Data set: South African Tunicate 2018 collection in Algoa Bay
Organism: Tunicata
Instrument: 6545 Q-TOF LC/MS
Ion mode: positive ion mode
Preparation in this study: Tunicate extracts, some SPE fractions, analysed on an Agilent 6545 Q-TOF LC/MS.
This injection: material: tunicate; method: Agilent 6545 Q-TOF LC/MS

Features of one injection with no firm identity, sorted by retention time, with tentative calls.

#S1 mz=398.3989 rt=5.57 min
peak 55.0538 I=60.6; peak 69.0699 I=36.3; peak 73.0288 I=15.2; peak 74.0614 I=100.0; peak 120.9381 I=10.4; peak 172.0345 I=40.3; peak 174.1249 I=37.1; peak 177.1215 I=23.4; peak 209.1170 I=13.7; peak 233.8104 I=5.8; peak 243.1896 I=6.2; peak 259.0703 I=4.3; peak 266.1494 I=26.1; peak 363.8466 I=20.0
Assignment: Best ion formula, uncertain: C25H52NO2+. A better scan would help confirm this.

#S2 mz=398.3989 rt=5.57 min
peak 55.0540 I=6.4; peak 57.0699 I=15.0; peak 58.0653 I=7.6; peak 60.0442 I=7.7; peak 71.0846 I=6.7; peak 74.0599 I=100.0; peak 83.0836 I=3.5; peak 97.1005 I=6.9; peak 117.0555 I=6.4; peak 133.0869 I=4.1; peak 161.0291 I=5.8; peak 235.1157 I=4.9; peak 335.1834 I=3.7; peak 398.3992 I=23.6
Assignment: Main product ions: 74.0599 C3H8NO+, 57.0699 C4H9+. Best ion formula, uncertain: C25H52NO2+. Confidence 0.86.

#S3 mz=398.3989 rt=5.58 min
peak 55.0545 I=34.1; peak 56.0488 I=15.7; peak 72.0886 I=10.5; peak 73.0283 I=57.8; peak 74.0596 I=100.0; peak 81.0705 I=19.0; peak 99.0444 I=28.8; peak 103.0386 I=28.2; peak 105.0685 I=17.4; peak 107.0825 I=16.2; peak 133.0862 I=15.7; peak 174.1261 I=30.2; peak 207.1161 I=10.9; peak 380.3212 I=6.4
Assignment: Main product ions: 74.0596 C3H8NO+, 73.0283 C3H5O2+, 55.0545 C4H7+. Best ion formula, uncertain: C25H52NO2+. Confidence 0.55.

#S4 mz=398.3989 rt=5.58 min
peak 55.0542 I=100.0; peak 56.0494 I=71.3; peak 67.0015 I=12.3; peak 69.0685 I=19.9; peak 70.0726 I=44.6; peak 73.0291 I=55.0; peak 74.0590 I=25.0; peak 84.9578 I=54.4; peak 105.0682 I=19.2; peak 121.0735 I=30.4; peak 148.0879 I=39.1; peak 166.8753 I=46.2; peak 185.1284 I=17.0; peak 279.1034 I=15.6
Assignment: Fragments: 56.0494 C3H6N+, 55.0542 C4H7+. Best ion formula, uncertain: C25H52NO2+.

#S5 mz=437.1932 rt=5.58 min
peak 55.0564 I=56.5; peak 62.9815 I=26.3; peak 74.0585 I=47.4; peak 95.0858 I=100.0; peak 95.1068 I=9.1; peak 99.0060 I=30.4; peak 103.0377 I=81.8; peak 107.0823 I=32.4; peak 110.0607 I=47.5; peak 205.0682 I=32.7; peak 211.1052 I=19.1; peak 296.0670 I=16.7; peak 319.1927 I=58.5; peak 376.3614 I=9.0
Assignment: Best ion formula, uncertain: C24H30NaO6+. A better scan would help confirm this.

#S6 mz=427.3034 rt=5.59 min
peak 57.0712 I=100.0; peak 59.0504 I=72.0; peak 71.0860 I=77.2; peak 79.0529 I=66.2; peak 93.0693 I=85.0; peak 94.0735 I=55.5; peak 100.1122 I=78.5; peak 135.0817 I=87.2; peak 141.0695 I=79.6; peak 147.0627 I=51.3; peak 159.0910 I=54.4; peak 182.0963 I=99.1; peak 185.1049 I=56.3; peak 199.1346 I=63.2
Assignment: Best ion formula, uncertain: C22H44NaO6+. A better scan would help confirm this.

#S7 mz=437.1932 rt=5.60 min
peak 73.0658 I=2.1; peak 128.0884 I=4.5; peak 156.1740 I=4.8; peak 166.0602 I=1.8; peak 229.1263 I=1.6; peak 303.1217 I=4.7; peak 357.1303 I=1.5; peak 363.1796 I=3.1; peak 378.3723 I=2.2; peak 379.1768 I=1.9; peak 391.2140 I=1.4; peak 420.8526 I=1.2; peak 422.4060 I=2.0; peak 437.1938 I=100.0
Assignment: Best ion formula, uncertain: C24H30NaO6+. A better scan would help confirm this.

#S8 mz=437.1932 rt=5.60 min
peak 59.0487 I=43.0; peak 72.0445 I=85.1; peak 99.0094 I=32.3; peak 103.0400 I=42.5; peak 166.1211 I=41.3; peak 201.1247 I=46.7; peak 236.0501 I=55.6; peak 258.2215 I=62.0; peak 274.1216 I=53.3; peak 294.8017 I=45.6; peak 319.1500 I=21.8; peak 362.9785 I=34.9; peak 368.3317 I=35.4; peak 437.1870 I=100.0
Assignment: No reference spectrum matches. No confident formula. Small ions: 72.0445 C3H6NO+, 59.0487 C3H7O+.

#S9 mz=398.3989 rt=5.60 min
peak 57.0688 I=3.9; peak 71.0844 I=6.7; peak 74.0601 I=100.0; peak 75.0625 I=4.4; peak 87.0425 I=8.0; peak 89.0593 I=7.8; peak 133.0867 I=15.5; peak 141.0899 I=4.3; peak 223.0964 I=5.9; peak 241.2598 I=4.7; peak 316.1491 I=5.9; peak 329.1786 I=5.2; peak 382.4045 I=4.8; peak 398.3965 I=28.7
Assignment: Fragments: 141.0899 C8H13O2+, 74.0601 C3H8NO+. Best ion formula, uncertain: C25H52NO2+. Confidence 0.70.
Candidates for C25H51NO2 [M+H]+, with the chance of each: 0.07 4-hexadecoxy-1-hydroxy-2,2,6,6-tetramethylpiperidine, CCCCCCCCCCCCCCCCOC1CC(C)(C)N(O)C(C)(C)C1; 0.04 2-[docos-1-enyl(methyl)amino]ethane-1,1-diol, CCCCCCCCCCCCCCCCCCCCC=CN(C)CC(O)O; 0.03 3-hexadecyl-1-hydroxy-2,2,6,6-tetramethylpiperidin-4-ol, CCCCCCCCCCCCCCCCC1C(O)CC(C)(C)N(O)C1(C)C; 0.86 other

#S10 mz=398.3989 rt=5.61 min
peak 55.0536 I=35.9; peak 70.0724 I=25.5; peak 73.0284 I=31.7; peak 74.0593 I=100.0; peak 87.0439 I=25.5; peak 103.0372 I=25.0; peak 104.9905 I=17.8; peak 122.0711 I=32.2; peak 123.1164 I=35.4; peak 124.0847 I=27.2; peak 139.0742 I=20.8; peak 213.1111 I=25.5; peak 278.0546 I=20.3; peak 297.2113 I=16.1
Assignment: Best ion formula, uncertain: C25H52NO2+. Confidence 0.59.

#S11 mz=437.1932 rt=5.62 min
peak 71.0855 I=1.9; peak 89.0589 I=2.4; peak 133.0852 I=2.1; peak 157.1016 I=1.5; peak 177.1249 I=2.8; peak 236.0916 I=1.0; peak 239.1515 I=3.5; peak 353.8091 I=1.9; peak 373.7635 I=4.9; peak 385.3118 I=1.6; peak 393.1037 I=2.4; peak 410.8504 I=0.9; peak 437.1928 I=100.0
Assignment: Best ion formula, uncertain: C24H30NaO6+. A better scan would help confirm this.

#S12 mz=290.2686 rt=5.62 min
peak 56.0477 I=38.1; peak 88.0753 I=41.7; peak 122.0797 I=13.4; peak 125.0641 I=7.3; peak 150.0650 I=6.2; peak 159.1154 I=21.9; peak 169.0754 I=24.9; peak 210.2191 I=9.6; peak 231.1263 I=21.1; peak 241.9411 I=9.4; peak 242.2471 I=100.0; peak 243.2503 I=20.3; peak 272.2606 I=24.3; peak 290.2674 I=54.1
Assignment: Fragment formulas: 242.2471 C15H32NO+, 88.0753 C4H10NO+. Likely formula C16H35NO3 ([M+H]+, ion C16H36NO3+).

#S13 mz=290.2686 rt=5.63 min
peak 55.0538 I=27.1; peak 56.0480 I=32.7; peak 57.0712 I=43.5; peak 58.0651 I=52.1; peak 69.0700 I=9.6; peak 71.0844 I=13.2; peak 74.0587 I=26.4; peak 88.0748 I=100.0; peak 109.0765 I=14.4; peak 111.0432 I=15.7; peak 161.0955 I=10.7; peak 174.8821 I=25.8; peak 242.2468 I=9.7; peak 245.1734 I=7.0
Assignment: Ion formula C16H36NO3+; adduct and structure open. A better scan would help confirm this.

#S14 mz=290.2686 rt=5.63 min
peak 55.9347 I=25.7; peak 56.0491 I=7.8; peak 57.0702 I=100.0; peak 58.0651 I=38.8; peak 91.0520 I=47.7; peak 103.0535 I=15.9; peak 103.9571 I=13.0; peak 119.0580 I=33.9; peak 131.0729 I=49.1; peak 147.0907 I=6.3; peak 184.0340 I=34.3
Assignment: Peaks explained: 58.0651 C3H8N+, 57.0702 C4H9+. Likely formula C16H35NO3 ([M+H]+, ion C16H36NO3+).

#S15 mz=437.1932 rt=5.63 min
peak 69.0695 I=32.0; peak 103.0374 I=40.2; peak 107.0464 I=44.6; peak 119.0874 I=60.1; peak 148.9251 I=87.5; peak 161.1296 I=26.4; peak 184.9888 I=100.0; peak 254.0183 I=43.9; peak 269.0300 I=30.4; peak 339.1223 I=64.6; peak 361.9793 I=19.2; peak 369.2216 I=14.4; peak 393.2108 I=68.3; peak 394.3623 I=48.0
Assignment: Best ion formula, uncertain: C24H30NaO6+. A better scan would help confirm this. Much of the strong signal is not assigned to this ion.
